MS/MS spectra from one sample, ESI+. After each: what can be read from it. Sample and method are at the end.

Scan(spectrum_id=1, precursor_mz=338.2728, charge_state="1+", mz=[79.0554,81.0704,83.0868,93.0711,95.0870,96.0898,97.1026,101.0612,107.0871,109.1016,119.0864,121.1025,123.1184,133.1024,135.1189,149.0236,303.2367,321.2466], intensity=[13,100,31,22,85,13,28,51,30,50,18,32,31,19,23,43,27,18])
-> Precursor loses NH3 to 321.2466, H2O + NH3 to 303.2367. Fragments with one fitting formula: 133.1024 C10H13+, 119.0864 C9H11+, 109.1016 C8H13+, 81.0704 C6H9+. Observed at 5.1 min.

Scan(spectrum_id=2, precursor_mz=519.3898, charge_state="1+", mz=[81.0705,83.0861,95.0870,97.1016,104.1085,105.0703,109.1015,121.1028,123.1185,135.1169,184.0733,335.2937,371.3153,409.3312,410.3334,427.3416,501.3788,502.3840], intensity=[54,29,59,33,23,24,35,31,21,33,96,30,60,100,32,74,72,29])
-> Fragments with one fitting formula: 135.1169 C10H15+, 109.1015 C8H13+, 105.0703 C8H9+, 97.1016 C7H13+, 83.0861 C6H11+, 81.0705 C6H9+. Observed at 5.5 min.

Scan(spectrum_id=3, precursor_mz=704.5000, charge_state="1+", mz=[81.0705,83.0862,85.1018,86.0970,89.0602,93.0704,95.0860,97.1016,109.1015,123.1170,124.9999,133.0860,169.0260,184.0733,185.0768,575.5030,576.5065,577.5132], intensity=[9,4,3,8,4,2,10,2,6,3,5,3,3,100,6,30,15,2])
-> Fragments with one fitting formula: 109.1015 C8H13+, 95.0860 C7H11+, 86.0970 C5H12N+, 81.0705 C6H9+. Observed at 5.5 min.

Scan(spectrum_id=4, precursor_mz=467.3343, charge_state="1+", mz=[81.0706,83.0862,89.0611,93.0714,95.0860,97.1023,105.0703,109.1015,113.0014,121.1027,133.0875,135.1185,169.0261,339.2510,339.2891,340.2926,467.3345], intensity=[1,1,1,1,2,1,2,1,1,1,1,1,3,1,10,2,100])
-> Fragments with one fitting formula: 109.1015 C8H13+, 105.0703 C8H9+, 97.1023 C7H13+, 95.0860 C7H11+, 83.0862 C6H11+, 81.0706 C6H9+. Observed at 5.6 min.

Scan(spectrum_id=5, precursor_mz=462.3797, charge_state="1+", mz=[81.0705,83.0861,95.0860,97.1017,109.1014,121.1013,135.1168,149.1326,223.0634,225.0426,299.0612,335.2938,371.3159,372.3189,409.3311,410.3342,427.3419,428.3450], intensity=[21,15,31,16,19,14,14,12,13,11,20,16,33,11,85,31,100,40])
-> Precursor loses C3H9NO2 to 371.3159. Fragments with one fitting formula: 149.1326 C11H17+, 135.1168 C10H15+, 121.1013 C9H13+, 109.1014 C8H13+, 97.1017 C7H13+, 95.0860 C7H11+, 83.0861 C6H11+, 81.0705 C6H9+. Observed at 5.6 min.

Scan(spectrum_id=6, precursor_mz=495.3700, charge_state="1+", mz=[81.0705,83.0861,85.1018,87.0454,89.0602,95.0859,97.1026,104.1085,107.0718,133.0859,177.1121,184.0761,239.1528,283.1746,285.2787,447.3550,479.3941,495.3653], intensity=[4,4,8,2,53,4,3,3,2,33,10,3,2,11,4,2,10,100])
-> Ranked ion formulas (unconfirmed): C29H51O6+ (56% of fragment height). Fragments with one fitting formula: 95.0859 C7H11+, 89.0602 C4H9O2+, 85.1018 C6H13+, 83.0861 C6H11+, 81.0705 C6H9+. Often a marker: 89.0602 (polyethylene glycol unit); isomers are possible. Observed at 5.8 min.

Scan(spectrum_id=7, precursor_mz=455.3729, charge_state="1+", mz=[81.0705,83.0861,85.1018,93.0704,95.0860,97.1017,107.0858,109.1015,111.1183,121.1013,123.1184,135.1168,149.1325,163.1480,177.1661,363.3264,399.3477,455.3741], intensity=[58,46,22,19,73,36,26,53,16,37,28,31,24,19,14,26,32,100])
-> Ranked ion formulas (unconfirmed): C27H51O5+ (77% of fragment height). Top candidate: [M+H]+ of C27H50O5. If C27H51O5+: peaks explained: 399.3477 C24H47O4+, 363.3264 C24H43O2+, 163.1480 C12H19+, 149.1325 C11H17+, 135.1168 C10H15+, 121.1013 C9H13+, 109.1015 C8H13+, 107.0858 C8H11+, 97.1017 C7H13+, 95.0860 C7H11+, 93.0704 C7H9+, 85.1018 C6H13+, 83.0861 C6H11+, 81.0705 C6H9+. Observed at 5.8 min.

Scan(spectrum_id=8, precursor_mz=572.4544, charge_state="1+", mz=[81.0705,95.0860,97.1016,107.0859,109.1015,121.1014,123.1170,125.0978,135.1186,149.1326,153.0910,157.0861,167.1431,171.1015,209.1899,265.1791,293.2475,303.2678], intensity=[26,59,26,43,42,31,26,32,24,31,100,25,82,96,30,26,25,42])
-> Ranked ion formulas (unconfirmed): C32H62NO7+ (88% of fragment height). Fragments with one fitting formula: 149.1326 C11H17+, 123.1170 C9H15+, 121.1014 C9H13+, 109.1015 C8H13+, 107.0859 C8H11+, 97.1016 C7H13+, 95.0860 C7H11+, 81.0705 C6H9+. Observed at 5.8 min.

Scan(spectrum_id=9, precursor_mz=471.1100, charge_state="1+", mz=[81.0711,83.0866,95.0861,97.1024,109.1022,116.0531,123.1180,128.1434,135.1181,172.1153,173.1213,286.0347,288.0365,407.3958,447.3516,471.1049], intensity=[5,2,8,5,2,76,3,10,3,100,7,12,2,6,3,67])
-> Fragments with one fitting formula: 128.1434 C8H18N+, 95.0861 C7H11+. Observed at 6.2 min.

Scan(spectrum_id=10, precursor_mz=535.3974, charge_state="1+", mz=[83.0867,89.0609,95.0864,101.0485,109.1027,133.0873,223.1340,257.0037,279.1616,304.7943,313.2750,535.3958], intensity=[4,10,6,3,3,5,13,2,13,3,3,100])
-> Composition C30H56NaO6+; not identified further. Likely class: Glycerolipids. Another ion of the same compound would help confirm this. Estimated probability 0.94. Observed at 6.2 min.
Assigned peaks: 535.3958 precursor | 313.2750 C19H37O3+ | 223.1340 C13H19O3+ | 95.0864 C7H11+ | 83.0867 C6H11+

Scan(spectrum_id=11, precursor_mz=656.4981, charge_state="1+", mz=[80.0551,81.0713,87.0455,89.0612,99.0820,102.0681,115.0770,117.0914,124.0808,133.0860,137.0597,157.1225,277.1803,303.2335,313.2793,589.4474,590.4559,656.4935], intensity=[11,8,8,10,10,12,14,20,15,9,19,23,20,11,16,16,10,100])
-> Fragments with one fitting formula: 117.0914 C6H13O2+. Observed at 6.4 min.

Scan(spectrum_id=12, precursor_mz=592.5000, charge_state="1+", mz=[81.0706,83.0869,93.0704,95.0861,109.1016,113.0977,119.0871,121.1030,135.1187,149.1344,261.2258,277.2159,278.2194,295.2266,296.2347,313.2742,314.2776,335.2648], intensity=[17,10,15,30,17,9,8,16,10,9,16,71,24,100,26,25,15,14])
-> Fragments with one fitting formula: 109.1016 C8H13+, 95.0861 C7H11+, 93.0704 C7H9+, 81.0706 C6H9+. Observed at 6.5 min.

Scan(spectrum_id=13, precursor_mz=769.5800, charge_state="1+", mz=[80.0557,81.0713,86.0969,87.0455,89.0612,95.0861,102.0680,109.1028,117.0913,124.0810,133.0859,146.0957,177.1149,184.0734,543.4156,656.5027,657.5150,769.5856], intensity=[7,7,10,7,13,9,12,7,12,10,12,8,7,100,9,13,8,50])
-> Fragments with one fitting formula: 95.0861 C7H11+, 86.0969 C5H12N+. Observed at 6.5 min.

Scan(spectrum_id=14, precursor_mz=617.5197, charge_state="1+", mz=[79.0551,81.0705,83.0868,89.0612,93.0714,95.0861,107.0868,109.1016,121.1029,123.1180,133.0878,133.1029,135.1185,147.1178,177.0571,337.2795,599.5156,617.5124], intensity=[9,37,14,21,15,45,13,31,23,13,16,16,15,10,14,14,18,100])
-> Fragments with one fitting formula: 147.1178 C11H15+, 123.1180 C9H15+, 109.1016 C8H13+, 95.0861 C7H11+, 81.0705 C6H9+, 79.0551 C6H7+. Observed at 6.5 min.

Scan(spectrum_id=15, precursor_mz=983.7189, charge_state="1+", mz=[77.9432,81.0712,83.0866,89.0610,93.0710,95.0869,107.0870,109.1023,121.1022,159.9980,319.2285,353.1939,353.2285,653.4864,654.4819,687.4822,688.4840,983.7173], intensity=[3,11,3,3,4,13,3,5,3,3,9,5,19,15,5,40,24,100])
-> Fragments with one fitting formula: 121.1022 C9H13+, 109.1023 C8H13+, 93.0710 C7H9+, 83.0866 C6H11+. Observed at 6.6 min.

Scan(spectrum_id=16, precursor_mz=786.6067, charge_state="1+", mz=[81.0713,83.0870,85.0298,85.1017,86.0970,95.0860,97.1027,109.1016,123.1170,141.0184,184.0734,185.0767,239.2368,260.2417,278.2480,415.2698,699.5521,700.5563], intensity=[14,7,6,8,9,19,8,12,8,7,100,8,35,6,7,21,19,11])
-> Fragments with one fitting formula: 123.1170 C9H15+, 109.1016 C8H13+, 95.0860 C7H11+, 86.0970 C5H12N+, 85.1017 C6H13+. Observed at 6.7 min.

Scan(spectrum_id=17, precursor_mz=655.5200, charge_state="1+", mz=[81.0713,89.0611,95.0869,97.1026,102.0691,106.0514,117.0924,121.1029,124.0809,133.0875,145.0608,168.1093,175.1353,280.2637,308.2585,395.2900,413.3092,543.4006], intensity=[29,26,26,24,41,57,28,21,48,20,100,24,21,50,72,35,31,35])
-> Fragments with one fitting formula: 145.0608 C5H9N2O3+. Observed at 7.0 min.

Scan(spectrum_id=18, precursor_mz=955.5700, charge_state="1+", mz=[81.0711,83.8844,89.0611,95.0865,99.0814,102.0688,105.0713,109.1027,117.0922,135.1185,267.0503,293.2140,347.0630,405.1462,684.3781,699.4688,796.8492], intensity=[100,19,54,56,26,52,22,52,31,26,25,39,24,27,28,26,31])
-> Fragments with one fitting formula: 117.0922 C6H13O2+, 99.0814 C6H11O+, 95.0865 C7H11+. Observed at 7.0 min.

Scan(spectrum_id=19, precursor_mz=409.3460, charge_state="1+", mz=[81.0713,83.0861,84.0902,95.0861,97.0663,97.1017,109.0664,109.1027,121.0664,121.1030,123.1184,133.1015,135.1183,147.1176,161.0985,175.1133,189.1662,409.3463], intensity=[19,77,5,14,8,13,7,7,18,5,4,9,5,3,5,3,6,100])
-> Likely formula C29H44O ([M+H]+, ion C29H45O+). Likely class: Steroids and steroid derivatives. A better scan would help confirm this. Estimated probability 0.74. Observed at 7.1 min.
Assigned peaks: 409.3463 precursor | 147.1176 C11H15+ | 133.1015 C10H13+ | 97.1017 C7H13+ | 95.0861 C7H11+ | 83.0861 C6H11+
Ranked candidates: CCC(C=CC(C)C1CCC2C3C=CC4=CC(=O)CCC4(C)C3CCC12C)C(C)C as [M+H]+ (in silico) 0.13 | 6-Hydroxystigmasta-4,22-dien-3-one, CCC(C=CC(C)C1CCC2C3CC(O)C4=CC(=O)CCC4(C)C3CCC12C)C(C)C as [M+H-H2O]+ 0.05 | not listed 0.82

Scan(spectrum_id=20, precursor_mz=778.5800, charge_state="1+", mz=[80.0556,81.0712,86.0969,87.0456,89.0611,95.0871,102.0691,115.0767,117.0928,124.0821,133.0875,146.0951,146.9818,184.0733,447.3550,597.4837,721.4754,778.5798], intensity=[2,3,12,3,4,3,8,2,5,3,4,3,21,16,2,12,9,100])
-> Fragments with one fitting formula: 86.0969 C5H12N+. Observed at 7.1 min.

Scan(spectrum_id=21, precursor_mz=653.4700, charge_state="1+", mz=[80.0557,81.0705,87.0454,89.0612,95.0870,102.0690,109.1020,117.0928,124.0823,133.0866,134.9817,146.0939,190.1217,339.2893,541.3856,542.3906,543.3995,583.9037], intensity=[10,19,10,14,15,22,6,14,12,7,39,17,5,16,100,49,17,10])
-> Fragments with one fitting formula: 133.0866 C6H13O3+, 109.1020 C8H13+, 81.0705 C6H9+. Observed at 7.2 min.

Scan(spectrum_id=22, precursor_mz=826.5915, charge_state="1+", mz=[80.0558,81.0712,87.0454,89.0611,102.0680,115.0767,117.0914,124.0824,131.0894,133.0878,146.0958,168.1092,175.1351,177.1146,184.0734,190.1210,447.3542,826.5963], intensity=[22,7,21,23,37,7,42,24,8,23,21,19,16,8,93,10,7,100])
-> Fragments with one fitting formula: 117.0914 C6H13O2+. Observed at 7.2 min.

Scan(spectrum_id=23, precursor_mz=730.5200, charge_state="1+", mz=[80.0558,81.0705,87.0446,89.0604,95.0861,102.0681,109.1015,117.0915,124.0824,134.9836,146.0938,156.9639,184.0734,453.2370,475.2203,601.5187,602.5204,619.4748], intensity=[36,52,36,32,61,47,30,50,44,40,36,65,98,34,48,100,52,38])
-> Fragments with one fitting formula: 117.0915 C6H13O2+, 109.1015 C8H13+, 95.0861 C7H11+, 89.0604 C4H9O2+, 87.0446 C4H7O2+, 81.0705 C6H9+. Often a marker: 89.0604 (polyethylene glycol unit); isomers are possible. Observed at 7.2 min.

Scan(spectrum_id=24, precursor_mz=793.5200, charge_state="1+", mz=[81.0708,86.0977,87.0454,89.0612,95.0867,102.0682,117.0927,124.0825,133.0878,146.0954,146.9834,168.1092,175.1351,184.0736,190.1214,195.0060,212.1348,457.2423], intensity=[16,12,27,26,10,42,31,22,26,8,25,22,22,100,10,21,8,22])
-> Fragments with one fitting formula: 81.0708 C6H9+. Observed at 7.3 min.

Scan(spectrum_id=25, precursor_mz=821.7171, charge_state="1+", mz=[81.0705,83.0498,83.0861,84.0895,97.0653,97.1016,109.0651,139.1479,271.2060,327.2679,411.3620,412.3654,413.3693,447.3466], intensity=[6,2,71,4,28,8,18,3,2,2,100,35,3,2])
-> Tentative composition C58H93O2+. Another ion of the same compound would help confirm this. Estimated probability 0.84. Observed at 7.3 min.
Assigned peaks: 411.3620 C29H47O+ | 109.0651 C7H9O+ | 97.1016 C7H13+ | 97.0653 C6H9O+ | 83.0861 C6H11+ | 81.0705 C6H9+

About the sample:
Species: Zea mays
Acquired on: Q-Exactive
This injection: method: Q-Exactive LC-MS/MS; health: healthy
Project: 3D-Maize I
Repository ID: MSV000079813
